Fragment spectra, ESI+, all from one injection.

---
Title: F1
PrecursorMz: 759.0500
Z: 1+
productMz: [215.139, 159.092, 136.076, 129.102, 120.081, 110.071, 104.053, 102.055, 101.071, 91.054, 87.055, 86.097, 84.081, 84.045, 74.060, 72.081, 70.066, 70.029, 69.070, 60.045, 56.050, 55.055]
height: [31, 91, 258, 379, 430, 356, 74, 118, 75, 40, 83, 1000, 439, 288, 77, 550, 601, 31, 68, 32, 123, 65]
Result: Small ions: 159.092 C10H11N2+, 136.076 C8H10NO+, 120.081 C8H10N+, 110.071 C5H8N3+, 102.055 C4H8NO2+, 101.071 C4H9N2O+, 87.055 C3H7N2O+, 86.097 C5H12N+, 84.081 C5H10N+, 84.045 C4H6NO+, 74.060 C3H8NO+, 72.081 C4H10N+, 70.066 C4H8N+, 69.070 C5H9+, 56.050 C3H6N+, 55.055 C4H7+. Elutes at 248 s.

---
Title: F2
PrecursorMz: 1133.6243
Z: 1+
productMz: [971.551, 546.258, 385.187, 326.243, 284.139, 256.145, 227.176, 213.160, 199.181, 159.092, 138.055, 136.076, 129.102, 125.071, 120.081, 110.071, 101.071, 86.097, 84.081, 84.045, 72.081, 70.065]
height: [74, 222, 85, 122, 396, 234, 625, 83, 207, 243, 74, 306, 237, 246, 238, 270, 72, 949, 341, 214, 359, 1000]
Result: Small ions: 159.092 C10H11N2+, 138.055 C7H8NO2+, 136.076 C8H10NO+, 125.071 C6H9N2O+, 120.081 C8H10N+, 110.071 C5H8N3+, 101.071 C4H9N2O+, 86.097 C5H12N+, 84.081 C5H10N+, 84.045 C4H6NO+, 72.081 C4H10N+, 70.065 C4H8N+. Elutes at 245 s.

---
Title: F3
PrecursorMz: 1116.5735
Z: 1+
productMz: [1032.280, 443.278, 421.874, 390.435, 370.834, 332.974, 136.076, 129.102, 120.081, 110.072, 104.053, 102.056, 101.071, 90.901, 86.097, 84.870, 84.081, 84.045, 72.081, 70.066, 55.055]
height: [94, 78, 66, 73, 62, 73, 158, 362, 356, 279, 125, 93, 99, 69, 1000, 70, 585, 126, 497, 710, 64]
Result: Small ions: 136.076 C8H10NO+, 120.081 C8H10N+, 110.072 C5H8N3+, 102.056 C4H8NO2+, 101.071 C4H9N2O+, 86.097 C5H12N+, 84.081 C5H10N+, 84.045 C4H6NO+, 72.081 C4H10N+, 70.066 C4H8N+, 55.055 C4H7+. Elutes at 240 s.

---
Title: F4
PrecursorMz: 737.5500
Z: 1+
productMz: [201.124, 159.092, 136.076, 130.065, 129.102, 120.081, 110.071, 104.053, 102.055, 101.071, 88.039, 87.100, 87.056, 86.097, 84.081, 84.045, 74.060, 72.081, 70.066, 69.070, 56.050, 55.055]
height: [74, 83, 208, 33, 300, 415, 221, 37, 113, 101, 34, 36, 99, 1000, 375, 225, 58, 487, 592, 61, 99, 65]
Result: Small ions: 159.092 C10H11N2+, 136.076 C8H10NO+, 120.081 C8H10N+, 110.071 C5H8N3+, 102.055 C4H8NO2+, 101.071 C4H9N2O+, 87.056 C3H7N2O+, 86.097 C5H12N+, 84.081 C5H10N+, 84.045 C4H6NO+, 74.060 C3H8NO+, 72.081 C4H10N+, 70.066 C4H8N+, 69.070 C5H9+, 56.050 C3H6N+, 55.055 C4H7+. Elutes at 249 s.

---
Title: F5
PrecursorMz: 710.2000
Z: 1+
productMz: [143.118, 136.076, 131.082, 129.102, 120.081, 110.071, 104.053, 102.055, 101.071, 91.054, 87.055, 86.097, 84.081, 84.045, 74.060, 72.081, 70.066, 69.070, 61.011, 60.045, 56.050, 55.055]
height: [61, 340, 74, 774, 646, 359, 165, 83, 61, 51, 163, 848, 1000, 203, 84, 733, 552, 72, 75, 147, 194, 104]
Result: Small ions: 143.118 C7H15N2O+, 136.076 C8H10NO+, 131.082 C5H11N2O2+, 120.081 C8H10N+, 110.071 C5H8N3+, 102.055 C4H8NO2+, 101.071 C4H9N2O+, 91.054 C7H7+, 87.055 C3H7N2O+, 86.097 C5H12N+, 84.081 C5H10N+, 84.045 C4H6NO+, 74.060 C3H8NO+, 72.081 C4H10N+, 70.066 C4H8N+, 69.070 C5H9+, 60.045 C2H6NO+, 56.050 C3H6N+, 55.055 C4H7+. Elutes at 259 s.

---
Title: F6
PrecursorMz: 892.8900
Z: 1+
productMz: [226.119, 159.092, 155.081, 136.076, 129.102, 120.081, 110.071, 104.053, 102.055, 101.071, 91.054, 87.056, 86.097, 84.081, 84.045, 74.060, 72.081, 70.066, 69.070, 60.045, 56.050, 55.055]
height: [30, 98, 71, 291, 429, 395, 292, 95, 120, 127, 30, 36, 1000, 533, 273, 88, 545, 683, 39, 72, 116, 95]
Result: Small ions: 159.092 C10H11N2+, 136.076 C8H10NO+, 120.081 C8H10N+, 110.071 C5H8N3+, 102.055 C4H8NO2+, 101.071 C4H9N2O+, 86.097 C5H12N+, 84.081 C5H10N+, 84.045 C4H6NO+, 74.060 C3H8NO+, 72.081 C4H10N+, 70.066 C4H8N+, 60.045 C2H6NO+, 56.050 C3H6N+, 55.055 C4H7+. Elutes at 253 s.

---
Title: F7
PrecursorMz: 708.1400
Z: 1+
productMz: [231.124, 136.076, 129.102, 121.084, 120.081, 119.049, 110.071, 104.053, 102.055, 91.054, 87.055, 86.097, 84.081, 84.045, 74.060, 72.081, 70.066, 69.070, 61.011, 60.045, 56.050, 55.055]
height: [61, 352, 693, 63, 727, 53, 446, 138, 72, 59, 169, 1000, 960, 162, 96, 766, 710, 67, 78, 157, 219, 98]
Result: Small ions: 136.076 C8H10NO+, 120.081 C8H10N+, 110.071 C5H8N3+, 102.055 C4H8NO2+, 91.054 C7H7+, 87.055 C3H7N2O+, 86.097 C5H12N+, 84.081 C5H10N+, 84.045 C4H6NO+, 74.060 C3H8NO+, 72.081 C4H10N+, 70.066 C4H8N+, 69.070 C5H9+, 60.045 C2H6NO+, 56.050 C3H6N+, 55.055 C4H7+. Elutes at 260 s.

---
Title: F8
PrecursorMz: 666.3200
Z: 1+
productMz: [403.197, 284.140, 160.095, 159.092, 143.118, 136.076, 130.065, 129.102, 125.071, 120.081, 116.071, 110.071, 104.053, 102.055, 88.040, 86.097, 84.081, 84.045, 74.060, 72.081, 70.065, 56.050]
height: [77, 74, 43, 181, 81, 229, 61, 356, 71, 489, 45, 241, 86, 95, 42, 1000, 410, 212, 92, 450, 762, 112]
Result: Small ions: 159.092 C10H11N2+, 143.118 C7H15N2O+, 136.076 C8H10NO+, 130.065 C9H8N+, 125.071 C6H9N2O+, 120.081 C8H10N+, 110.071 C5H8N3+, 102.055 C4H8NO2+, 86.097 C5H12N+, 84.081 C5H10N+, 84.045 C4H6NO+, 74.060 C3H8NO+, 72.081 C4H10N+, 70.065 C4H8N+, 56.050 C3H6N+. Formula candidates: C27H48N5O14+, score 0.09. Elutes at 236 s.

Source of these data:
Organism: Mus musculus
Acquired on: Q Exactive
Extract: methanol-water (1:1)
Method: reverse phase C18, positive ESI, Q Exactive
Data set: ABX 3D Mouse Plates 1-16
